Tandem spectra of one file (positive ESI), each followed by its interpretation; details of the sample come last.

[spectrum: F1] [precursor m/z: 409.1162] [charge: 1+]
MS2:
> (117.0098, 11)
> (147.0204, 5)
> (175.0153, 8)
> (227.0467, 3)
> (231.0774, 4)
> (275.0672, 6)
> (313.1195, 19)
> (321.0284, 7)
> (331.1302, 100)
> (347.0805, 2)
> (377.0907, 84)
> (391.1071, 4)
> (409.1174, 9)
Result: Likely metal adduct ion. (p = 0.80). tR 4.4 min.

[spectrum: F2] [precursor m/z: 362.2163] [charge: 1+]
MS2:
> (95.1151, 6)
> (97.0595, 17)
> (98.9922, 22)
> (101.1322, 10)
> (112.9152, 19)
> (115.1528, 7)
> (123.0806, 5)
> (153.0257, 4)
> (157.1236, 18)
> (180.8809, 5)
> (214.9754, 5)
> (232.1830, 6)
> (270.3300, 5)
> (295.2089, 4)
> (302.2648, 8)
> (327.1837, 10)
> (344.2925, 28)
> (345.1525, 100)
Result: The ion is C17H32NO7+. A better scan would help confirm this. Some main peaks are unassigned, so the spectrum may be mixed. tR 4.6 min.

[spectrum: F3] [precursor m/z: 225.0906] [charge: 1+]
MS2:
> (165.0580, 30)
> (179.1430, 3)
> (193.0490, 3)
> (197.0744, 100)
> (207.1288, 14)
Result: The ion is C15H13O2+. A better scan would help confirm this. Some main peaks are unassigned, so the spectrum may be mixed. tR 4.4 min.

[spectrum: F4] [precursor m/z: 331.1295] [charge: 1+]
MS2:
> (101.0593, 5) "C5H9O2+"
> (175.0152, 60) "C6H8O4P+ (C9H16O2 lost)"
> (181.0255, 2)
> (227.0465, 6) "C10H12O4P+ (C5H12O2 lost)"
> (231.0776, 20) "C10H16O4P+ (C5H8O2 lost)"
> (275.0673, 19) "C11H16O6P+ (C4H8 lost)"
> (331.1299, 100) "precursor"
Result: Best ion formula, uncertain: C15H24O6P+. (p = 0.50). tR 4.5 min.
Candidates for C15H23O6P [M+H]+, with the chance of each: CCCCOP(=O)(OCC1(CO)COC1)Oc1ccccc1 (in silico) 0.15; something else 0.85

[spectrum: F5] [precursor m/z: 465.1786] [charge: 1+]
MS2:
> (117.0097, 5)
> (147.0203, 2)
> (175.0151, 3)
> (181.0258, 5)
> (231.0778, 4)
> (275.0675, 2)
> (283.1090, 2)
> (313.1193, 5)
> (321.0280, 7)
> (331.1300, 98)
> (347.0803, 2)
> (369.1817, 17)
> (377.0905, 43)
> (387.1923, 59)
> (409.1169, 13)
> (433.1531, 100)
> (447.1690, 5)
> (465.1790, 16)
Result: Neutral losses: CH4O to 433.1531, C4H8 to 409.1169. Candidate ion formulas, none certain: C20H35O8P2+, score 0.61. If right, neutral C20H34O8P2, [M+H]+. Assuming C20H35O8P2+: fragments: 447.1690 C20H33O7P2+, 433.1531 C19H31O7P2+, 409.1169 C16H27O8P2+, 377.0905 C15H23O7P2+, 369.1817 C19H30O5P+, 321.0280 C11H15O7P2+, 313.1193 C15H22O5P+, 181.0258 C5H10O5P+. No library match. tR 4.2 min.

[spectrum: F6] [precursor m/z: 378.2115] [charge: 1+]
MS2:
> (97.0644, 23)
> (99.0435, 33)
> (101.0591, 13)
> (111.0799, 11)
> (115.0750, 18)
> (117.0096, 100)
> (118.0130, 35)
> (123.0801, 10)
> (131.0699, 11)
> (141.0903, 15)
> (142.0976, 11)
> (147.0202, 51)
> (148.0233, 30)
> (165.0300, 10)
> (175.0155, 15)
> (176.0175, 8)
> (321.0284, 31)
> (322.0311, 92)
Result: Low-mass fragments fit 131.0699 C6H11O3+, 123.0801 C8H11O+, 115.0750 C6H11O2+, 97.0644 C6H9O+. No formula scored well. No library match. tR 4.4 min.

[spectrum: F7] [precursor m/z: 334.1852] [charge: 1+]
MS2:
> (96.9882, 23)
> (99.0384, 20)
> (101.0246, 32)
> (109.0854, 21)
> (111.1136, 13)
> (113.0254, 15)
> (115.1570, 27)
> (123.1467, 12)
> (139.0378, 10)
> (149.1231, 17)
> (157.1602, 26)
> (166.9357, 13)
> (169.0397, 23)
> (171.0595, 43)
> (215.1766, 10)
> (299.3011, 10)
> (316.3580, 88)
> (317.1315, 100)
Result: The ion is C15H28NO7+. A better scan would help confirm this. Some main peaks are unassigned, so the spectrum may be mixed. tR 4.5 min.

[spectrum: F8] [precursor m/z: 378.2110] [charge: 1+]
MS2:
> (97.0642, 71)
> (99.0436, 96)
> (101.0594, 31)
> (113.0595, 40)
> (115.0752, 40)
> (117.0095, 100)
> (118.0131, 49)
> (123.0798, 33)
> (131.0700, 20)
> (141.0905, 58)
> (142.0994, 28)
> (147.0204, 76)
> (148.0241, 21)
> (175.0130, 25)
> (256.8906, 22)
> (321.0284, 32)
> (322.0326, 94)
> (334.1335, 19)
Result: Low-mass fragments fit 131.0700 C6H11O3+, 115.0752 C6H11O2+, 113.0595 C6H9O2+, 101.0594 C5H9O2+, 99.0436 C5H7O2+. No formula scored well. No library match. tR 4.3 min.

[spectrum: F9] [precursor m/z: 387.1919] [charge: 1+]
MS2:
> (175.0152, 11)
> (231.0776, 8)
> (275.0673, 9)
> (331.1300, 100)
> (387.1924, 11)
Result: Neutral losses: C4H8 to 331.1300. Candidate ion formulas, none certain: C19H32O6P+, score 0.54; C24H28NaO3+, score 0.09. If right, neutral C19H31O6P, [M+H]+. Assuming C19H32O6P+: fragment formulas: 331.1300 C15H24O6P+, 275.0673 C11H16O6P+, 231.0776 C10H16O4P+, 175.0152 C6H8O4P+. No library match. tR 4.7 min.

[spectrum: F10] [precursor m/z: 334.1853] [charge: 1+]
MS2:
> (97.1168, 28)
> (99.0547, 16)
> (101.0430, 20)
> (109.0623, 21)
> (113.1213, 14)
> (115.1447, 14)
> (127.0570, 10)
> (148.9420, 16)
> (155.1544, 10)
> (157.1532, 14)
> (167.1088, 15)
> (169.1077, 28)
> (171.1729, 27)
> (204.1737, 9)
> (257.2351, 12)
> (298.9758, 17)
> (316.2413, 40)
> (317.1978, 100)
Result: Best ion formula, uncertain: C15H28NO7+. A better scan would help confirm this. Some main peaks are unassigned, so the spectrum may be mixed. tR 4.8 min.

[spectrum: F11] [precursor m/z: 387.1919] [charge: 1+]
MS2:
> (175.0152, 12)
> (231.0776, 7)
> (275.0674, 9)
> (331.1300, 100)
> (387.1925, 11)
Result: Neutral losses: C4H8 to 331.1300. Candidate ion formulas, none certain: C19H32O6P+, score 0.55; C24H28NaO3+, score 0.09. If right, neutral C19H31O6P, [M+H]+. Assuming C19H32O6P+: fragments: 331.1300 C15H24O6P+, 275.0674 C11H16O6P+, 231.0776 C10H16O4P+, 175.0152 C6H8O4P+. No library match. tR 4.6 min.

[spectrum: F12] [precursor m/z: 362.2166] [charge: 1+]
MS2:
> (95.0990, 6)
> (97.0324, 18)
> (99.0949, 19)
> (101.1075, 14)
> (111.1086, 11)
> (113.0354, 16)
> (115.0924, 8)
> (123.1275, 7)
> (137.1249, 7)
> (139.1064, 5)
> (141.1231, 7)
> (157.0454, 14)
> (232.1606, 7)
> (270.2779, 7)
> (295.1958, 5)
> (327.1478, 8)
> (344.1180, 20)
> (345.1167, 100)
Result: Best ion formula, uncertain: C17H32NO7+. A better scan would help confirm this. Some main peaks are unassigned, so the spectrum may be mixed. tR 4.4 min.

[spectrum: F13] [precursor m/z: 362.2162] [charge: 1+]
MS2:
> (95.0854, 15) "C7H11+"
> (97.0644, 70) "C6H9O+"
> (99.0436, 100) "C5H7O2+"
> (101.0594, 34) "C5H9O2+"
> (111.0451, 7)
> (111.0798, 20) "C7H11O+"
> (113.0594, 48) "C6H9O2+"
> (115.0749, 36) "C6H11O2+"
> (121.1007, 17) "C9H13+"
> (123.0800, 24) "C8H11O+"
> (131.0693, 17) "C6H11O3+"
> (133.9846, 7)
> (135.8555, 5)
> (137.0954, 10) "C9H13O+"
> (141.0916, 11) "C8H13O2+"
> (157.0851, 20) "C8H13O3+"
> (162.9509, 6)
> (189.1539, 7)
Result: Ion C17H32NO7+, likely [M+NH4]+ of C17H28O7; structure open. (p = 0.79). tR 4.8 min.

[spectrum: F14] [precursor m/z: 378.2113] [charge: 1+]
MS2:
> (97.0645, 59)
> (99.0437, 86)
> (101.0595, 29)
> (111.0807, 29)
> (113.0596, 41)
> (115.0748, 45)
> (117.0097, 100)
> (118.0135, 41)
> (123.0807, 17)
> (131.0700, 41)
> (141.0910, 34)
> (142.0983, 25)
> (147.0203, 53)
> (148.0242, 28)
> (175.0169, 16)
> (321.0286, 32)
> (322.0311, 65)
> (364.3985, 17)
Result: Low-mass fragments fit 141.0910 C8H13O2+, 131.0700 C6H11O3+, 123.0807 C8H11O+, 113.0596 C6H9O2+, 111.0807 C7H11O+, 101.0595 C5H9O2+, 99.0437 C5H7O2+, 97.0645 C6H9O+. No formula scored well. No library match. tR 4.6 min.

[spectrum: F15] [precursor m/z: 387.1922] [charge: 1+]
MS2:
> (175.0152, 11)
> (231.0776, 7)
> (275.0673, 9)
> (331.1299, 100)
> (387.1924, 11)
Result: Neutral losses: C4H8 to 331.1299. Candidate ion formulas, none certain: C19H32O6P+, score 0.33. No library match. tR 4.4 min.

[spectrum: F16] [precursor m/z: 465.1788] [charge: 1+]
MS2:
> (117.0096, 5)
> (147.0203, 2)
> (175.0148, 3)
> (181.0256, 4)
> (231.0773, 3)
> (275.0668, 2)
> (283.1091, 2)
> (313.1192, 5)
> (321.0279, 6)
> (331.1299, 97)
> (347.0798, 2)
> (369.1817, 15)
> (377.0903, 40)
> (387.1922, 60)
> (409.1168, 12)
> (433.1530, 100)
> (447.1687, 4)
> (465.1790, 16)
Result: Neutral losses: CH4O to 433.1530, C4H8 to 409.1168. Candidate ion formulas, none certain: C20H35O8P2+, score 0.62. If right, neutral C20H34O8P2, [M+H]+. Assuming C20H35O8P2+: peaks explained: 447.1687 C20H33O7P2+, 433.1530 C19H31O7P2+, 409.1168 C16H27O8P2+, 377.0903 C15H23O7P2+, 369.1817 C19H30O5P+, 321.0279 C11H15O7P2+, 313.1192 C15H22O5P+, 181.0256 C5H10O5P+. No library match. tR 4.6 min.

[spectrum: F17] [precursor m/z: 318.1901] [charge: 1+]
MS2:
> (95.0851, 6) "C7H11+"
> (97.0643, 43) "C6H9O+"
> (99.0436, 100) "C5H7O2+"
> (101.0593, 15) "C5H9O2+"
> (109.0648, 5) "C7H9O+"
> (111.0440, 3)
> (113.0594, 11) "C6H9O2+"
> (115.0750, 33) "C6H11O2+"
> (123.0801, 10) "C8H11O+ (C7H17NO5 lost)"
> (125.0593, 6) "C7H9O2+ (C8H19NO4 lost)"
> (127.0752, 5) "C7H11O2+ (C8H17NO4 lost)"
> (137.0957, 3)
> (141.0907, 7) "C8H13O2+ (C7H15NO4 lost)"
> (142.0978, 3)
> (143.0702, 4)
> (145.0493, 4)
> (157.0855, 39) "C8H13O3+ (C7H15NO3 lost)"
> (169.0859, 5) "C9H13O3+ (C6H15NO3 lost)"
Result: Ion C15H28NO6+, likely [M+NH4]+ of C15H24O6; structure open. (p = 0.87). tR 4.8 min.
Candidates for C15H24O6 [M+NH4]+, with the chance of each: CC=COC1C(C2COC(C)(C)O2)OC2OC(C)(C)OC21 0.11; something else 0.89

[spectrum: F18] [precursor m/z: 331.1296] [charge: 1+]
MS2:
> (101.0593, 5) "C5H9O2+"
> (175.0152, 61) "C6H8O4P+ (C9H16O2 lost)"
> (181.0258, 2)
> (227.0464, 6) "C10H12O4P+ (C5H12O2 lost)"
> (231.0775, 19) "C10H16O4P+ (C5H8O2 lost)"
> (275.0672, 18) "C11H16O6P+ (C4H8 lost)"
> (331.1298, 100) "precursor"
Result: Best ion formula, uncertain: C15H24O6P+. (p = 0.50). tR 4.6 min.
Candidates for C15H23O6P [M+H]+, with the chance of each: CCCCOP(=O)(OCC1(CO)COC1)Oc1ccccc1 (in silico) 0.15; something else 0.85

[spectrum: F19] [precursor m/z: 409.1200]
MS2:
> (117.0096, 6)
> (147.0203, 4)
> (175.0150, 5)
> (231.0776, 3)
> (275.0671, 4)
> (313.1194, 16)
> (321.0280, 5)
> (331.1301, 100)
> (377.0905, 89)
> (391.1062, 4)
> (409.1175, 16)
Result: Likely metal adduct ion. (p = 0.80). tR 4.2 min.

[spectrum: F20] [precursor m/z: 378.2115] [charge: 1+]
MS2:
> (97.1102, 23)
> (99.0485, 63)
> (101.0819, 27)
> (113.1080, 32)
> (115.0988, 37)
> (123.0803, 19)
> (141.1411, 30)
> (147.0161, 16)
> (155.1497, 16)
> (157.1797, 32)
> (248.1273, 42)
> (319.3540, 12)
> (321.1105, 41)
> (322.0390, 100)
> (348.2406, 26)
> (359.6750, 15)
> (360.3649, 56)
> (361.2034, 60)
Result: Low-mass fragments fit 123.0803 C8H11O+, 101.0819 C3H9N4+. No formula scored well. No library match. tR 4.4 min.

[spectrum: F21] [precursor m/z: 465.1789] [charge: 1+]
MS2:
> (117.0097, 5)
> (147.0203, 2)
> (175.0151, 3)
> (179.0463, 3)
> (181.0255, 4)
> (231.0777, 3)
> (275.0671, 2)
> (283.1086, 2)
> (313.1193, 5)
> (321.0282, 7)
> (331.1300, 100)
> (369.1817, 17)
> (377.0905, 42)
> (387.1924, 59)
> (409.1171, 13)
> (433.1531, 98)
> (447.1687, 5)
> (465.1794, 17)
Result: Neutral losses: CH4O to 433.1531, C4H8 to 409.1171. Candidate ion formulas, none certain: C20H35O8P2+, score 0.60. If right, neutral C20H34O8P2, [M+H]+. Assuming C20H35O8P2+: main product ions: 447.1687 C20H33O7P2+, 433.1531 C19H31O7P2+, 409.1171 C16H27O8P2+, 377.0905 C15H23O7P2+, 369.1817 C19H30O5P+, 321.0282 C11H15O7P2+, 313.1193 C15H22O5P+, 181.0255 C5H10O5P+. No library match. tR 4.4 min.

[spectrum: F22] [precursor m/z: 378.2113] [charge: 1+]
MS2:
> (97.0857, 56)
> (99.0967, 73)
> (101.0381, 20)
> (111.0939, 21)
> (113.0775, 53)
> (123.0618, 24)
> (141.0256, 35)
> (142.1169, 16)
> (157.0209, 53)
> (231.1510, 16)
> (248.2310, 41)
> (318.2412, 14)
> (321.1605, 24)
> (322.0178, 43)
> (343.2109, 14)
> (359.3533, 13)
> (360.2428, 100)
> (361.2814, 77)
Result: Low-mass fragments fit 101.0381 C8H5+. No formula scored well. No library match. tR 4.6 min.

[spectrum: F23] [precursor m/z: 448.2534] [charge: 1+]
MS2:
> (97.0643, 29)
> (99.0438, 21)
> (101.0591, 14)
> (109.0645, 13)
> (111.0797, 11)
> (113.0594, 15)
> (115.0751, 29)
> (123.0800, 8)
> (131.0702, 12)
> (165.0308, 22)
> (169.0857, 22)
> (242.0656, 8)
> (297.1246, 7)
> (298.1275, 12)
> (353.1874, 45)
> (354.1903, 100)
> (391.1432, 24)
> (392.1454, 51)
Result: Low-mass fragments fit 131.0702 C6H11O3+, 123.0800 C8H11O+, 115.0751 C6H11O2+, 113.0594 C6H9O2+, 109.0645 C7H9O+, 99.0438 C5H7O2+. No formula scored well. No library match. tR 4.9 min.

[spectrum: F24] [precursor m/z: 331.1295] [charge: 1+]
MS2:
> (101.0593, 5) "C5H9O2+"
> (175.0152, 61) "C6H8O4P+ (C9H16O2 lost)"
> (181.0257, 2)
> (227.0464, 6) "C10H12O4P+ (C5H12O2 lost)"
> (231.0776, 19) "C10H16O4P+ (C5H8O2 lost)"
> (275.0673, 19) "C11H16O6P+ (C4H8 lost)"
> (331.1300, 100) "precursor"
Result: Best ion formula, uncertain: C15H24O6P+. (p = 0.50). tR 4.8 min.
Candidates for C15H23O6P [M+H]+, with the chance of each: CCCCOP(=O)(OCC1(CO)COC1)Oc1ccccc1 (in silico) 0.15; something else 0.85

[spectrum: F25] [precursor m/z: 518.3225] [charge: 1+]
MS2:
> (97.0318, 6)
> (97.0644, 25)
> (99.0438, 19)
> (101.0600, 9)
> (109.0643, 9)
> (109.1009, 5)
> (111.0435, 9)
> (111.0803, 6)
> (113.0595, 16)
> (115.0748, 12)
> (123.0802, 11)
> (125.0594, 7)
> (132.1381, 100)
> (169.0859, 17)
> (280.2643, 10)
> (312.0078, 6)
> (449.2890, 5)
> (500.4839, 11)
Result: Candidate ion formulas, none certain: C26H49NO7P+, score 0.51. If right, neutral C26H48NO7P, [M+H]+. Assuming C26H49NO7P+: main product ions: 169.0859 C9H13O3+, 132.1381 C7H18NO+, 125.0594 C7H9O2+, 123.0802 C8H11O+, 115.0748 C6H11O2+, 113.0595 C6H9O2+, 111.0803 C7H11O+, 111.0435 C6H7O2+, 109.1009 C8H13+, 109.0643 C7H9O+, 101.0600 C5H9O2+, 99.0438 C5H7O2+, 97.0644 C6H9O+. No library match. tR 4.7 min.

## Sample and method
Organism or sample type: Homo sapiens
Mass spectrometer: LTQ Velos ETD
Material: blood plasma
Method: LC-MS/MS lipidomics, positive mode
Study: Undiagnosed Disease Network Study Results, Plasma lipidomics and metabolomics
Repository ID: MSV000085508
